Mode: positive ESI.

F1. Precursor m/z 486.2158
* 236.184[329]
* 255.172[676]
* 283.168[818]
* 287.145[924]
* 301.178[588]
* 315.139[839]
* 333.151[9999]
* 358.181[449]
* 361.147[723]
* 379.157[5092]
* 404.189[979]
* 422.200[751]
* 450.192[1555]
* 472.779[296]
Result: Best ion formula, uncertain: C23H36NO8S+. RT = 544 s.
Annotated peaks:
- 450.192: C23H32NO6S+ loss of 2 H2O
- 379.157: C20H27O5S+
- 333.151: C19H25O3S+
- 301.178: C19H25O3+
- 287.145: C18H23OS+
- 283.168: C19H23O2+
- 255.172: C18H23O+

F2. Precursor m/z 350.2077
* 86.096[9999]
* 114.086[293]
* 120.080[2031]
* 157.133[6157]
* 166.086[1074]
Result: Likely Ile-Ala-Phe, CCC(C)C(N)C(=O)NC(C)C(=O)NC(Cc1ccccc1)C(=O)O or a close isomer (C18H27N3O4, [M+H]+). Likely class: Polypeptides. RT = 545 s.
Possible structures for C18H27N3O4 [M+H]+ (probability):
- Ile-Ala-Phe, CCC(C)C(N)C(=O)NC(C)C(=O)NC(Cc1ccccc1)C(=O)O 71%
- Leu-Ala-Phe, CC(C)CC(N)C(=O)NC(C)C(=O)NC(Cc1ccccc1)C(=O)O 6%
- none of these 23%
Annotated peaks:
- 166.086: C9H12NO2+
- 157.133: C8H17N2O+
- 120.080: C8H10N+
- 86.096: C5H12N+

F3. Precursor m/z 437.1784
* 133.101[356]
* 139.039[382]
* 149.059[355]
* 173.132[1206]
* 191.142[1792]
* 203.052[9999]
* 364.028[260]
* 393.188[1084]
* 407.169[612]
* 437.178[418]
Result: Ion C20H30NaO9+, likely [M+Na]+ of C20H30O9; structure open. RT = 545 s.
Annotated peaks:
- 437.178: C20H30NaO9+ (precursor)
- 393.188: C19H30NaO7+ loss of CO2
- 203.052: C6H12NaO6+
- 191.142: C13H19O+
- 173.132: C13H17+

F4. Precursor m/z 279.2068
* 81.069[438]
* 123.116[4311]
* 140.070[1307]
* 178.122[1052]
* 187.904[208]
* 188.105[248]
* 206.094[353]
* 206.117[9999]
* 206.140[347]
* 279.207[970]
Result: Ion C16H27N2O2+, likely [M+H]+ of C16H26N2O2; structure open. RT = 547 s.
Annotated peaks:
- 279.207: C16H27N2O2+ (precursor)
- 206.117: C12H16NO2+ loss of C4H11N
- 178.122: C11H16NO+
- 140.070: C7H10NO2+
- 123.116: C9H15+
- 81.069: C6H9+

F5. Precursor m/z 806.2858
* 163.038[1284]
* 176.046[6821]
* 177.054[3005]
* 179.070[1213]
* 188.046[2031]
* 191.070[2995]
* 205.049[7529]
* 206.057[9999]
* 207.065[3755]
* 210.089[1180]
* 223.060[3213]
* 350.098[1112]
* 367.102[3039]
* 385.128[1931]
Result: Best ion formula, uncertain: C38H48NO18+. RT = 547 s.
Annotated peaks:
- 350.098: C17H18O8+•
- 223.060: C11H11O5+
- 207.065: C11H11O4+
- 206.057: C11H10O4+•
- 205.049: C11H9O4+
- 191.070: C11H11O3+
- 188.046: C11H8O3+•
- 179.070: C10H11O3+
- 177.054: C10H9O3+
- 176.046: C10H8O3+•
- 163.038: C9H7O3+

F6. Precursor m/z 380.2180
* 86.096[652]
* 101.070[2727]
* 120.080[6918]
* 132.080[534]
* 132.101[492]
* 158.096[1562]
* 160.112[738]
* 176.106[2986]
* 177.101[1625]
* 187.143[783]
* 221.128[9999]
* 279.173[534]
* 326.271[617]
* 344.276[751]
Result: Ion C19H30N3O5+, likely [M+H]+ of C19H29N3O5; structure open. Likely class: Polypeptides. RT = 548 s.
Possible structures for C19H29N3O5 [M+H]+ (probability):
- Thr-Phe-Ile, CCC(C)C(NC(=O)C(Cc1ccccc1)NC(=O)C(N)C(C)O)C(=O)O 16%
- Thr-Phe-Leu, CC(C)CC(NC(=O)C(Cc1ccccc1)NC(=O)C(N)C(C)O)C(=O)O 5%
- none of these 79%
Annotated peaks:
- 221.128: C12H17N2O2+
- 187.143: C9H19N2O2+
- 177.101: C10H13N2O+
- 176.106: C11H14NO+
- 160.112: C11H14N+
- 158.096: C11H12N+
- 132.101: C6H14NO2+
- 132.080: C9H10N+
- 120.080: C8H10N+
- 101.070: C4H9N2O+
- 86.096: C5H12N+

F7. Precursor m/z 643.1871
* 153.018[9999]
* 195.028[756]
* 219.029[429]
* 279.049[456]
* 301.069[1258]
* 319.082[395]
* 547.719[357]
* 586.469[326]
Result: Ion C28H35O17+, likely [M+H]+ of C28H34O17; structure open. RT = 549 s.
Annotated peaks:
- 301.069: C16H13O6+
- 279.049: C13H11O7+
- 219.029: C11H7O5+
- 195.028: C9H7O5+
- 153.018: C7H5O4+

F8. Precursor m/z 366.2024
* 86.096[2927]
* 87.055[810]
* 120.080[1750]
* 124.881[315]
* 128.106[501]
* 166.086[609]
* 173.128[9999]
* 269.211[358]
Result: [M+H]+ of C18H27N3O5; a weak lead is Ser-Leu-Phe, CC(C)CC(NC(=O)C(N)CO)C(=O)NC(Cc1ccccc1)C(=O)O or something close to it. RT = 551 s.
Possible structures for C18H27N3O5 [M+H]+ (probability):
- Ser-Leu-Phe, CC(C)CC(NC(=O)C(N)CO)C(=O)NC(Cc1ccccc1)C(=O)O 26%
- Ser-Ile-Phe, CCC(C)C(NC(=O)C(N)CO)C(=O)NC(Cc1ccccc1)C(=O)O 7%
- none of these 67%
Annotated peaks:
- 173.128: C8H17N2O2+
- 166.086: C9H12NO2+
- 128.106: C7H14NO+
- 120.080: C8H10N+
- 87.055: C3H7N2O+
- 86.096: C5H12N+

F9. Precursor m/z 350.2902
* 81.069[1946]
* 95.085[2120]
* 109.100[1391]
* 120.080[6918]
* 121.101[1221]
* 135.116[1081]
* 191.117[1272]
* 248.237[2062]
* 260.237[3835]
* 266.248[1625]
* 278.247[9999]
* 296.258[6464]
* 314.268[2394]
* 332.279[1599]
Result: Ion C18H40NO5+, likely [M+H]+ of C18H39NO5; structure open. RT = 553 s.
Annotated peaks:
- 332.279: C18H38NO4+ loss of H2O
- 314.268: C18H36NO3+ loss of 2 H2O
- 296.258: C18H34NO2+ loss of 3 H2O
- 278.247: C18H32NO+ loss of H8O4
- 266.248: C17H32NO+ loss of CH8O4
- 260.237: C18H30N+ loss of H10O5
- 248.237: C17H30N+
- 135.116: C10H15+
- 121.101: C9H13+
- 120.080: C8H10N+
- 109.100: C8H13+
- 95.085: C7H11+
- 81.069: C6H9+

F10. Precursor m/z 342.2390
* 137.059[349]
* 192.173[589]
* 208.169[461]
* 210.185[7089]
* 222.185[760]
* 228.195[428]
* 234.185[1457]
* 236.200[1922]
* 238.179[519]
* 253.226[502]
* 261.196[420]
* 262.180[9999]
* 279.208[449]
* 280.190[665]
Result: Tentative formulas, best first: C17H32N3O4+ (79% of fragment height). Top candidate: [M+H]+ of C17H31N3O4. Assuming C17H32N3O4+: fragment formulas: 280.190 C16H26NO3+, 262.180 C16H24NO2+, 261.196 C16H25N2O+, 253.226 C15H29N2O+, 238.179 C14H24NO2+, 236.200 C15H26NO+, 234.185 C15H24NO+, 228.195 C13H26NO2+, 222.185 C14H24NO+, 210.185 C13H24NO+, 208.169 C13H22NO+, 192.173 C13H22N+. RT = 561 s

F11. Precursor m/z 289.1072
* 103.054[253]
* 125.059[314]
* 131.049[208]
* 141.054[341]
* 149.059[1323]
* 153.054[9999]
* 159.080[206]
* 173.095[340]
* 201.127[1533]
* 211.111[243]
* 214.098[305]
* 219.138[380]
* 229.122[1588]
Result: [M+H]+ of C16H16O5; a weak lead is Loureirin D, COc1cc(O)cc(O)c1CCC(=O)c1ccc(O)cc1 or something close to it. RT = 564 s.
Annotated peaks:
- 201.127: C14H17O+ loss of C2O4
- 153.054: C8H9O3+
- 149.059: C9H9O2+

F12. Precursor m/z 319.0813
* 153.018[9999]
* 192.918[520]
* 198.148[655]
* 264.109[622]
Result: Ion C16H15O7+, likely [M+H]+ of C16H14O7; structure open. RT = 565 s.
Annotated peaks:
- 153.018: C7H5O4+

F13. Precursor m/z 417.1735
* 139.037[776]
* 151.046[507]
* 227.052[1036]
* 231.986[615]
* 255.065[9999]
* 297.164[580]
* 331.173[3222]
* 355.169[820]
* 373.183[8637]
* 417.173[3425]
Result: Ion C17H30NaO10+, likely [M+Na]+ of C17H30O10; structure open. Likely class: Fatty Acyls. RT = 567 s.
Annotated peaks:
- 417.173: C17H30NaO10+ (precursor)
- 373.183: C16H30NaO8+ loss of CO2
- 331.173: C16H27O7+ loss of CH3NaO3
- 227.052: C8H12NaO6+
- 139.037: C5H8NaO3+

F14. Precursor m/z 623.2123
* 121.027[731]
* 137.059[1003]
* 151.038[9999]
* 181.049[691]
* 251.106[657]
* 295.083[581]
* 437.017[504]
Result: Best ion formula, uncertain: C33H35O12+. A better scan would help confirm this. RT = 567 s.
Annotated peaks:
- 251.106: C17H15O2+
- 181.049: C9H9O4+
- 151.038: C8H7O3+
- 137.059: C8H9O2+
- 121.027: C7H5O2+

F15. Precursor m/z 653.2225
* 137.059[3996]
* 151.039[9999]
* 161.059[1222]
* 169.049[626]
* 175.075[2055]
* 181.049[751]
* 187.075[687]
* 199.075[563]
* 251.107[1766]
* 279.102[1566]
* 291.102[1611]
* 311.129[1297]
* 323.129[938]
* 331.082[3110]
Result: Best ion formula, uncertain: C34H37O13+. RT = 568 s.
Annotated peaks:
- 199.075: C13H11O2+
- 187.075: C12H11O2+
- 181.049: C9H9O4+
- 175.075: C11H11O2+
- 169.049: C8H9O4+
- 161.059: C10H9O2+
- 151.039: C8H7O3+
- 137.059: C8H9O2+

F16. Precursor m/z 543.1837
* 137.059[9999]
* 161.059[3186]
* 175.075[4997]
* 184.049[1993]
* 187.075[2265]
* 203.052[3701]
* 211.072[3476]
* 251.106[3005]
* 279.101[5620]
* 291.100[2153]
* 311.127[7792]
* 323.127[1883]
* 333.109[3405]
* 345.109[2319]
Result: [M+Na]+ of C26H32O11; a weak lead is COc1cc(C2Oc3c(OC)cc(C=CCOC4OC(CO)C(O)C(O)C4O)cc3C2CO)ccc1O or something close to it. RT = 568 s.
Possible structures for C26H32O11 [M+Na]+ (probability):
- COc1cc(C2Oc3c(OC)cc(C=CCOC4OC(CO)C(O)C(O)C4O)cc3C2CO)ccc1O 35%
- Dehydrodiconiferyl alcohol 4-O-beta-D-glucopyranoside, COc1cc(C2Oc3c(OC)cc(C=CCO)cc3C2CO)ccc1OC1OC(CO)C(O)C(O)C1O 8%
- none of these 57%
Annotated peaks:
- 345.109: C20H18NaO4+
- 333.109: C19H18NaO4+
- 323.127: C20H19O4+
- 311.127: C19H19O4+
- 291.100: C19H15O3+
- 279.101: C18H15O3+
- 251.106: C17H15O2+
- 211.072: C12H12NaO2+
- 203.052: C6H12NaO6+
- 187.075: C12H11O2+
- 184.049: C10H9NaO2+•
- 175.075: C11H11O2+
- 161.059: C10H9O2+
- 137.059: C8H9O2+

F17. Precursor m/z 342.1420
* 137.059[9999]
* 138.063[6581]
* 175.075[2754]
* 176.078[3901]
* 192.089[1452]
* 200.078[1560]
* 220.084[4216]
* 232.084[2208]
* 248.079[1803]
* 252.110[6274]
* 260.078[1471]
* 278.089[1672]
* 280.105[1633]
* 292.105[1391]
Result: Composition C20H21O5+; not identified further. The selected precursor is its M+1 isotope peak. RT = 568 s

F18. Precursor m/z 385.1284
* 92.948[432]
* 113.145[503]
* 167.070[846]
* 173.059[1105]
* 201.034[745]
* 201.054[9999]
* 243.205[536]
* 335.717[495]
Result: Ion C21H21O7+, likely [M+H]+ of C21H20O7; structure open. RT = 578 s.
Annotated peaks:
- 201.054: C12H9O3+
- 173.059: C11H9O2+
- 167.070: C9H11O3+

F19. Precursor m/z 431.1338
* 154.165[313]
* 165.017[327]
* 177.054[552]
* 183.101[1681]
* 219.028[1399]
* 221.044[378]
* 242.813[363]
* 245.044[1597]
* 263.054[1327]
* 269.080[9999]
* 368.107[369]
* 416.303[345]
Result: [M+H]+ of C22H22O9; a weak lead is Ononin, COc1ccc(-c2coc3cc(OC4OC(CO)C(O)C(O)C4O)ccc3c2=O)cc1 or something close to it. RT = 580 s.
Possible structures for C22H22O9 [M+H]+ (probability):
- Ononin, COc1ccc(-c2coc3cc(OC4OC(CO)C(O)C(O)C4O)ccc3c2=O)cc1 17%
- none of these 83%
Annotated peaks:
- 269.080: C16H13O4+
- 263.054: C13H11O6+
- 245.044: C13H9O5+
- 219.028: C11H7O5+
- 183.101: C10H15O3+
- 177.054: C10H9O3+

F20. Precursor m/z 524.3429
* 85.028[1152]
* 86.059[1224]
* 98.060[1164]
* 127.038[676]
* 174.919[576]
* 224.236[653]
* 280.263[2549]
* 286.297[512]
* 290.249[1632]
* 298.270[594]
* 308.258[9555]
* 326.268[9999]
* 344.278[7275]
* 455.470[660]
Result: Ion C25H50NO10+, likely [M+H]+ of C25H49NO10; structure open. RT = 582 s.
Annotated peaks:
- 344.278: C19H38NO4+
- 326.268: C19H36NO3+
- 224.236: C15H30N+
- 127.038: C6H7O3+
- 98.060: C5H8NO+
- 86.059: C4H8NO+
- 85.028: C4H5O2+

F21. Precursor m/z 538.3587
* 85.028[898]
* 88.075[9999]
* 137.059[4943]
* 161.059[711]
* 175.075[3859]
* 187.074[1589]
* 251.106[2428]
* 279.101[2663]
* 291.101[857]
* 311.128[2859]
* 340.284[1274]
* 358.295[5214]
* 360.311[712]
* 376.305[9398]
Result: Ion C26H52NO10+, likely [M+H]+ of C26H51NO10; structure open. RT = 583 s.
Annotated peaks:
- 340.284: C20H38NO3+
- 251.106: C17H15O2+
- 187.074: C12H11O2+
- 175.075: C11H11O2+
- 161.059: C10H9O2+
- 137.059: C8H9O2+
- 88.075: C4H10NO+
- 85.028: C4H5O2+

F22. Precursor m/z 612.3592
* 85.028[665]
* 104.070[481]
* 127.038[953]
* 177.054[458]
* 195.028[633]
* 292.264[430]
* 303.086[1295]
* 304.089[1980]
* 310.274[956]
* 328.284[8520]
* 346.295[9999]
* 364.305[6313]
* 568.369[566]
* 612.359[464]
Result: Ion C28H54NO13+, likely [M+H]+ of C28H53NO13; structure open. RT = 588 s.
Annotated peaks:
- 612.359: C28H54NO13+ (precursor)
- 364.305: C19H42NO5+
- 346.295: C19H40NO4+
- 328.284: C19H38NO3+
- 310.274: C19H36NO2+
- 303.086: C16H15O6+
- 195.028: C9H7O5+
- 177.054: C10H9O3+
- 127.038: C6H7O3+
- 104.070: C4H10NO2+
- 85.028: C4H5O2+

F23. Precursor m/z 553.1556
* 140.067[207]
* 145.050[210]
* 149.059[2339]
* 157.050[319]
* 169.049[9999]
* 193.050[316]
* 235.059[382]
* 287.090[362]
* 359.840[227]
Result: Best ion formula, uncertain: C25H29O14+. RT = 588 s.
Annotated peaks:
- 169.049: C8H9O4+
- 149.059: C9H9O2+

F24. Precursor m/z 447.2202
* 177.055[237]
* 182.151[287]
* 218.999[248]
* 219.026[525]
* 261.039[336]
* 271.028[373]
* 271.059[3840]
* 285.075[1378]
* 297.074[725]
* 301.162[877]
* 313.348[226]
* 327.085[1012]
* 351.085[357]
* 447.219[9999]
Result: Best ion formula, uncertain: C19H36NaO10+. RT = 589 s

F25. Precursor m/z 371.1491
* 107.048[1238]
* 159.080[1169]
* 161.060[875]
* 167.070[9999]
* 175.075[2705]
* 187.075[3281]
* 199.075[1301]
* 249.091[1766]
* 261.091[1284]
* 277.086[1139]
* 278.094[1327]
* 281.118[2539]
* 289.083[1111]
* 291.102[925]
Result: Best ion formula, uncertain: C21H23O6+. RT = 590 s.
Possible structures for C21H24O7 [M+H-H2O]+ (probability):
- Simulanol, COc1cc(C2Oc3c(OC)cc(C=CCO)cc3C2CO)cc(OC)c1O 20%
- none of these 80%
Annotated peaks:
- 261.091: C18H13O2+
- 249.091: C17H13O2+
- 199.075: C13H11O2+
- 187.075: C12H11O2+
- 175.075: C11H11O2+
- 167.070: C9H11O3+
- 159.080: C11H11O+
- 107.048: C7H7O+

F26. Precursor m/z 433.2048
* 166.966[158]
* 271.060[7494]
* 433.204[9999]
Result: Composition C18H34NaO10+; not identified further. Another ion of the same compound would help confirm this. RT = 590 s

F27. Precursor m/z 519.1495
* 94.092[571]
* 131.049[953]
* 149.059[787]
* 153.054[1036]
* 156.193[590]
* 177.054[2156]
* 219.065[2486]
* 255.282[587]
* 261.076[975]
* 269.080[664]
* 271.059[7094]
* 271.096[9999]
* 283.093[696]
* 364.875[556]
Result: Ion C25H27O12+, likely [M+H]+ of C25H26O12; structure open. RT = 592 s.
Possible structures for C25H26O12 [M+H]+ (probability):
- 6'-Malonyl-3-Glu Medicarpin (NMR), COc1ccc2c(c1)OC1c3ccc(OC4OC(COC(=O)CC(=O)O)C(O)C(O)C4O)cc3OCC21 17%
- none of these 83%
Annotated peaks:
- 271.096: C16H15O4+
- 271.059: C15H11O5+
- 269.080: C16H13O4+
- 219.065: C12H11O4+
- 177.054: C10H9O3+
- 153.054: C8H9O3+
- 149.059: C9H9O2+
- 131.049: C9H7O+

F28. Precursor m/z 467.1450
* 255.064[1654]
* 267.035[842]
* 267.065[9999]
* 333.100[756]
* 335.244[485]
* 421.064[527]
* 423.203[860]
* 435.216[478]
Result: Tentative formulas, best first: C24H23N2O8+ (57% of fragment height). RT = 592 s

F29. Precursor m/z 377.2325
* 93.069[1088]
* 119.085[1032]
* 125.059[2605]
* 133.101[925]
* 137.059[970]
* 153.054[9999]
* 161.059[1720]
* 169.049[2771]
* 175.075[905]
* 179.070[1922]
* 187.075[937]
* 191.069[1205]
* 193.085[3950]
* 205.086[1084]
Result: Ion C22H33O5+, likely [M+H]+ of C22H32O5; structure open. RT = 593 s.
Annotated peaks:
- 205.086: C12H13O3+
- 193.085: C11H13O3+
- 191.069: C11H11O3+
- 187.075: C12H11O2+
- 179.070: C10H11O3+
- 175.075: C11H11O2+
- 169.049: C8H9O4+
- 161.059: C10H9O2+
- 153.054: C8H9O3+
- 137.059: C8H9O2+
- 133.101: C10H13+
- 125.059: C7H9O2+
- 119.085: C9H11+
- 93.069: C7H9+

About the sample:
Organism: Sorghum bicolor
Acquired on: Orbitrap Fusion
Preparation in this study: Roots ground under dry ice, methanol-chloroform-water extraction, polar phase concentrated 5x; Acquity HSS T3 UPLC, water/acetonitrile with formic acid, Orbitrap Fusion, positive ESI, data-dependent HCD MS2.
Strain: accession PI56
Method: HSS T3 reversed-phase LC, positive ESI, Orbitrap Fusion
Material: root
Study: Sorghum Root Metabolomics
Tags: Sorghum, root, plant
Repository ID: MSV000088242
